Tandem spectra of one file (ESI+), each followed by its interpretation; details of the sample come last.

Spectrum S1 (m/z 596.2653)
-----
126.027 (15)
208.068 (11)
227.147 (12) (C13H23OS+)
319.246 (15)
337.256 (46)
338.259 (13)
462.270 (100)
463.272 (30)
464.271 (8)
480.281 (8)
-----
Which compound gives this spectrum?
Tentatively 3-Sulfocholyltaurine, CC(CCC(=O)NCCS(=O)(=O)O)C1CCC2C3C(O)CC4CC(OS(=O)(=O)O)CCC4(C)C3CC(O)C12C or a related isomer (C26H45NO10S2, [M+H]+). Class: Steroids and steroid derivatives. Retention time: 252 s.
Ranked candidates for C26H45NO10S2 [M+H]+: 0.40 3-Sulfocholyltaurine, CC(CCC(=O)NCCS(=O)(=O)O)C1CCC2C3C(O)CC4CC(OS(=O)(=O)O)CCC4(C)C3CC(O)C12C; 0.13 CC(CCC(=O)NCCS(=O)(=O)O)C1CCC2C3C(OS(=O)(=O)O)CC4CC(O)CCC4(C)C3CC(O)C12C; 0.06 CC(CCC(=O)NCCS(=O)(=O)O)C1CCC2C3C(OS(=O)(=O)O)C(O)C4CC(O)CCC4(C)C3CCC12C; 0.41 none of these

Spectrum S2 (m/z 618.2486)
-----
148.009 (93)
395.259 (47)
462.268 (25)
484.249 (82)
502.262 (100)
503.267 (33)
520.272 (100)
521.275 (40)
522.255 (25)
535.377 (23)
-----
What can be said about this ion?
Best ion formula, uncertain: C26H46NNaO10PS+. Retention time: 257 s.
Ranked candidates for C26H46NO10PS [M+Na]+: 0.15 CC(CCC(=O)NCCS(=O)(=O)O)C1CCC2C3C(O)CC4CC(OP(=O)(O)O)CCC4(C)C3CC(O)C12C; 0.85 none of these

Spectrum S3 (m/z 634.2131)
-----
520.270 (6) (C26H43KNO7+)
536.237 (100)
537.241 (30)
538.240 (11)
554.246 (12)
555.249 (5)
-----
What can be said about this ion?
Best ion formula, uncertain: C26H45KNO10S2+. Another ion of the same compound would help confirm this. Retention time: 258 s.

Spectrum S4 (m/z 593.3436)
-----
343.169 (93)
344.176 (100) (C22H22N3O+)
345.180 (24)
466.237 (4)
467.243 (4) (C28H35O6+)
468.252 (24)
469.258 (21) (C28H37O6+)
470.265 (10)
591.320 (12)
593.335 (45) (C33H45N4O6+ (precursor))
-----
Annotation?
Likely formula C33H44N4O6 ([M+H]+, ion C33H45N4O6+). Class: Tetrapyrroles and derivatives. Retention time: 267 s.
Ranked candidates for C33H44N4O6 [M+H]+: 0.12 CCC1=C(C)C(=O)NC1CC1=NC(=Cc2[nH]c(CC3NC(=O)C(CC)C3C)c(C)c2CCC(=O)O)C(CCC(=O)O)=C1C (in silico); 0.04 CCC=C(C)C(Cc1[nH]c(C=C2N=C(CC3NC(=O)C(C)=C3CC)C(C)=C2CCC(=O)O)c(CCC(=O)O)c1C)NC=O; 0.84 none of these

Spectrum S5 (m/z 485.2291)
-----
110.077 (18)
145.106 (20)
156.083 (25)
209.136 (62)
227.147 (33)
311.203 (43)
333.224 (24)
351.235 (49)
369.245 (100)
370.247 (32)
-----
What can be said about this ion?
Best ion formula, uncertain: C24H38O8P+. Much of the strong signal is not assigned to this ion. Retention time: 275 s.

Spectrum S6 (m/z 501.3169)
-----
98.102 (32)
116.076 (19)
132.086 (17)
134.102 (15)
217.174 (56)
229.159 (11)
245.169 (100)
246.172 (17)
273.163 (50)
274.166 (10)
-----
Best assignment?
Tentative formulas, best first: C29H45N2O3S+ (75% of fragment height). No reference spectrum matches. Retention time: 278 s.

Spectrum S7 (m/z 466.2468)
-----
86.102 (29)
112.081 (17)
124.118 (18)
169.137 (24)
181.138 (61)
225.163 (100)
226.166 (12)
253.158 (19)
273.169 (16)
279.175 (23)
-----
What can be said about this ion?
No formula scored well. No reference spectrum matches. Retention time: 280 s.

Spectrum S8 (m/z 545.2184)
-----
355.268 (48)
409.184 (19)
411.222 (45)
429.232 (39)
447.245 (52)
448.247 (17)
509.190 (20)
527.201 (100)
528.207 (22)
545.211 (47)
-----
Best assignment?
Losses from the precursor: H3PO4 to 447.245. No formula scored well. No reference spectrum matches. Retention time: 289 s.

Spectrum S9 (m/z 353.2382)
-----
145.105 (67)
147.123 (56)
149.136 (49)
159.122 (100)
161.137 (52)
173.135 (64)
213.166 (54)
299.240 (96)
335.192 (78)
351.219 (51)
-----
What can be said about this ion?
Best ion formula, uncertain: C20H33O5+. Much of the strong signal is not assigned to this ion. Retention time: 320 s.

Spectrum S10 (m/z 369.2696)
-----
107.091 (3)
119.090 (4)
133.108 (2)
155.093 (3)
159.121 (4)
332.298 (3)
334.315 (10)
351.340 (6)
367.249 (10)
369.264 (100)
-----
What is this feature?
No formula scored well. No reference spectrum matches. Retention time: 335 s.

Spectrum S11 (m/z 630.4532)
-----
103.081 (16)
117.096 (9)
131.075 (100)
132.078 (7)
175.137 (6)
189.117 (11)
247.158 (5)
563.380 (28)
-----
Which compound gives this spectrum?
Likely formula C30H60O12 ([M+NH4]+, ion C30H64NO12+). Much of the strong signal is not assigned to this ion. Retention time: 352 s.

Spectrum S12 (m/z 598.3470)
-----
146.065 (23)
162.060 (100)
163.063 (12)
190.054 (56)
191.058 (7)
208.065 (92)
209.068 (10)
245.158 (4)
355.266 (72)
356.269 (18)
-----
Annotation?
No formula scored well. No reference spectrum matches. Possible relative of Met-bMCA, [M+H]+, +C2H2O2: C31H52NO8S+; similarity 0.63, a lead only. Retention time: 362 s.

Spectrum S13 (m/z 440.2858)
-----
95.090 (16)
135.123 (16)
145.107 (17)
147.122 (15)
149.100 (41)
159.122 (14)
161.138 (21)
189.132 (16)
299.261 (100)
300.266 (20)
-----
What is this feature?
Tentative formulas, best first: C24H42NO4S+ (65% of fragment height). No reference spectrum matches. Retention time: 379 s.

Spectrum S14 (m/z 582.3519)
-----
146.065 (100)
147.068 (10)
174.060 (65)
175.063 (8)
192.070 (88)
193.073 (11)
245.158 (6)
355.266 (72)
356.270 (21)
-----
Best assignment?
Best ion formula, uncertain: C30H50N3O6S+. The selected precursor is its M+2 isotope peak. Retention time: 380 s.

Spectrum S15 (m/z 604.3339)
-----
146.065 (4)
192.069 (8)
214.052 (100) (C12H8NO3+)
215.054 (12)
355.267 (6) (C24H35O2+)
413.268 (34)
414.274 (10)
604.326 (82) (C34H47NNaO7+ (precursor))
-----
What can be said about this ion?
Best ion formula, uncertain: C34H47NNaO7+. Retention time: 380 s.
Ranked candidates for C34H47NO7 [M+Na]+: 0.23 CC(CCC(=O)O)C1CCC2C3C(O)CC4CC(OC(=O)CC5C(=O)Nc6ccccc65)CCC4(C)C3CC(O)C12C (in silico); 0.77 none of these

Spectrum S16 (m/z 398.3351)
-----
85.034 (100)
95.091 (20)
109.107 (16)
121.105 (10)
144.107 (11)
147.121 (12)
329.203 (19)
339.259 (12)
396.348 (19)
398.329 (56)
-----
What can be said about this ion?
Losses from the precursor: C3H9N to 339.259. No formula scored well. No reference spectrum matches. Retention time: 393 s.

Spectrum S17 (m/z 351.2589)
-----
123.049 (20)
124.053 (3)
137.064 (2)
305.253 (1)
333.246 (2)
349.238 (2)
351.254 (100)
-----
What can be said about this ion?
Tentative formulas, best first: C18H39O4S+ (67% of fragment height). If right, neutral C18H38O4S, [M+H]+. Assuming C18H39O4S+: assigned ions: 333.246 C18H37O3S+, 305.253 C17H37O2S+, 137.064 C5H13O2S+, 123.049 C4H11O2S+. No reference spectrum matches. Retention time: 399 s.

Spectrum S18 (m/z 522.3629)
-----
104.112 (27)
125.005 (6)
131.076 (4)
184.078 (100) (C12H10NO+)
185.081 (8)
522.356 (26) (C26H53NO7P+ (precursor))
-----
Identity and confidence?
Ion formula C26H53NO7P+; adduct and structure open. Class: Glycerophospholipids. A better scan would help confirm this. Retention time: 413 s.

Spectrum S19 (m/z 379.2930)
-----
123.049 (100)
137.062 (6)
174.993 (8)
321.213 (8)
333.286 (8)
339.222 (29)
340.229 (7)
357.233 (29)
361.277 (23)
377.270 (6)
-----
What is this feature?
Tentative formulas, best first: C20H43O4S+ (44% of fragment height). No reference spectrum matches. Retention time: 436 s.

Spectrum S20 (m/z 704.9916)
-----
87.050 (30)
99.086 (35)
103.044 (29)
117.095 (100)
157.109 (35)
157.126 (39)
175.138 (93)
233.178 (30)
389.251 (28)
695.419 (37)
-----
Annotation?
Tentative formulas, best first: C19H22BrF3KN4O14+ (46% of fragment height). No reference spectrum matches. Retention time: 491 s.

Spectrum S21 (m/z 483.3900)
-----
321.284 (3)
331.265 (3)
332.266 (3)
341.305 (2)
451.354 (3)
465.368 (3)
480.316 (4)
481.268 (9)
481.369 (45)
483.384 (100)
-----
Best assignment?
Tentative formulas, best first: C32H51O3+ (52% of fragment height). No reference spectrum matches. Retention time: 492 s.

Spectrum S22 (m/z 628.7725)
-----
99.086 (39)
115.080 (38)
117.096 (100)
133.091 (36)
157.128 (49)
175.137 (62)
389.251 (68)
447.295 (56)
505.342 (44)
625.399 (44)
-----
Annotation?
Likely siloxane background ion. A better scan would help confirm this. Retention time: 542 s.

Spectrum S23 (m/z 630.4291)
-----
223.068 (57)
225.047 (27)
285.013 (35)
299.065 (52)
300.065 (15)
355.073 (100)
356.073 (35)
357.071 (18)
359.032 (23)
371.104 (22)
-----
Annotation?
Likely siloxane background ion. Retention time: 544 s.

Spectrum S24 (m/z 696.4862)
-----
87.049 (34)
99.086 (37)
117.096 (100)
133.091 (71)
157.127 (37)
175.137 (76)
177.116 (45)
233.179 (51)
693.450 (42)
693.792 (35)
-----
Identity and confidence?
No formula scored well. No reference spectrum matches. Retention time: 558 s.

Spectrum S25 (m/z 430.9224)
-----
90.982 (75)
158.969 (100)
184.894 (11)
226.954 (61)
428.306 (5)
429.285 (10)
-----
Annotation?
Likely inorganic or metal-containing ion. A better scan would help confirm this. Retention time: 732 s.

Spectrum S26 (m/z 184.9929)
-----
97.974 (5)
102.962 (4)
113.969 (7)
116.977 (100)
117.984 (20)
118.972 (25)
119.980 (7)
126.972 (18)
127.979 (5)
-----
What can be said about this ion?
Likely inorganic or metal-containing ion. Retention time: 744 s.

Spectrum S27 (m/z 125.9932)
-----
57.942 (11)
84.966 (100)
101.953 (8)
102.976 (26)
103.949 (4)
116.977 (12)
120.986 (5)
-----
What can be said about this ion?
Likely inorganic or metal-containing ion. Retention time: 746 s.

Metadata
Organism or sample type: Mus musculus
Acquired on: impact
Run details: time: day 17 post-infection; latitude and longitude as deposited: 32.84 N, 117.26 W; infection phase: post; health: Chagas disease (infected); treatment: Trypanosoma cruzi infection (CL+Luc); method: LC-MS C18 positive ESI, maXis Impact; extract: 50% methanol; material: feces
Tags: Chagas, fecal, Trypanosoma cruzi
MassIVE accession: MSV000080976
